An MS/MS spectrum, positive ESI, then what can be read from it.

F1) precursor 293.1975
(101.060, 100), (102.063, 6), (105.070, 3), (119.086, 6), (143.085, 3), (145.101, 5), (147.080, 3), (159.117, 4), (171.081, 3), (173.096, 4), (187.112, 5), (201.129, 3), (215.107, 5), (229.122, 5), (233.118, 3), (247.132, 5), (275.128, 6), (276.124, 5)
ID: Low-mass fragments fit 145.101 C11H13+, 119.086 C9H11+. Formula: undetermined. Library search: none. It comes off at 6.2 min.

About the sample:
Source given for the study: environmental samples
Mass spectrometer: Q Exactive
Preparation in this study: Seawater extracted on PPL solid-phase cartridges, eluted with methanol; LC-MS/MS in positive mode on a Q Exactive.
This injection: extract: PPL solid-phase extraction; material: seawater dissolved organic matter; method: positive mode
Project: Marine DOM Hawaii K-Bay Survey
Keywords: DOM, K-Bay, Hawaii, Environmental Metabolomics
